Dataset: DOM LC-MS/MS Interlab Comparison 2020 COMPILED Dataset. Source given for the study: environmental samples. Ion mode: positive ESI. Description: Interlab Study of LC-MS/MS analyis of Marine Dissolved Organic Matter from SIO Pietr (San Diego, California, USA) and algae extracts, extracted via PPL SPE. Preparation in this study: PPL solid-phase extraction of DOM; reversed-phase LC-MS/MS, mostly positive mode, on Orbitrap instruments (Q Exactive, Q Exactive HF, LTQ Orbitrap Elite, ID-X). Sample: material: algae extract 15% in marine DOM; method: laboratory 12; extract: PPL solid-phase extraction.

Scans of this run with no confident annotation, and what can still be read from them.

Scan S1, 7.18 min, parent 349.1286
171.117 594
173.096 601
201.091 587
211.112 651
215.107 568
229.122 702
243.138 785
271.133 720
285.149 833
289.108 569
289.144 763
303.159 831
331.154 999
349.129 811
Mass differences fit C2H4O2 to 289.108, C6H8O6 to 173.096. Ion formula probably C18H21O7+. Estimated probability 0.75.

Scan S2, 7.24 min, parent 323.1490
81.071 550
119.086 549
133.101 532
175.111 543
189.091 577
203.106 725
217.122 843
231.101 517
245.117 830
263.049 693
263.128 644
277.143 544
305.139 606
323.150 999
Mass differences fit H2O to 305.139, CH2O2 to 277.143, C2H4O2 to 263.128. Fragment formulas: 217.122 C14H17O2+, 203.106 C13H15O2+. Ion C17H23O6+, likely [M+H]+ of C17H22O6; structure open. Estimated probability 0.90.

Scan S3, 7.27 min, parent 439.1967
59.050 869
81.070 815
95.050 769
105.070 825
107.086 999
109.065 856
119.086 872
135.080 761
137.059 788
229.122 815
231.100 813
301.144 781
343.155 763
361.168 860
Peaks explained: 119.086 C9H11+, 107.086 C8H11+, 59.050 C3H7O+. Ion C22H31O9+, likely [M+H]+ of C22H30O9; structure open. Estimated probability 0.76.

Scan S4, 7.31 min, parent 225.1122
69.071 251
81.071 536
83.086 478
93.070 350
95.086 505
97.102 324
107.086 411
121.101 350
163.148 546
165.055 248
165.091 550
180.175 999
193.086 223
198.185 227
Mass differences fit CH4O to 193.086, C2H4O2 to 165.091, C5H8O4 to 93.070. Ion C12H17O4+, likely [M+H]+ of C12H16O4; structure open. Estimated probability 0.96.

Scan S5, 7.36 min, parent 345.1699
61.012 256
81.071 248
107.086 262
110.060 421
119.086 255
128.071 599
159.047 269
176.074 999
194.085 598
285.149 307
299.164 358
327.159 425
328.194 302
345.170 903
Mass differences fit H2O to 327.159, CH2O2 to 299.164, C2H4O2 to 285.149. Assigned ions: 327.159 C20H23O4+, 299.164 C19H23O3+, 285.149 C18H21O3+. Composition C20H25O5+; not identified further. Estimated probability 0.98.

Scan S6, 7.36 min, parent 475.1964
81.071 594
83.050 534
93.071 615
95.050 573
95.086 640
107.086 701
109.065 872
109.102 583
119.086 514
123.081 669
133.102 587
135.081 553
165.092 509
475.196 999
Ion C25H31O9+, likely [M+H]+ of C25H30O9; structure open. Estimated probability 0.84.

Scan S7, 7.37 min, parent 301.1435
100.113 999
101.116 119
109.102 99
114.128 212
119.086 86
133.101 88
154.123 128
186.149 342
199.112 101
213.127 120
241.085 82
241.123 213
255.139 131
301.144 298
Mass differences fit CH2O2 to 255.139, C2H4O2 to 241.123. Composition C18H21O4+; not identified further. Much of the strong signal is not assigned to this ion.

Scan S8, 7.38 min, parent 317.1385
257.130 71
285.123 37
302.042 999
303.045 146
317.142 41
Ion formula probably C18H21O5+. May be an in-source fragment.
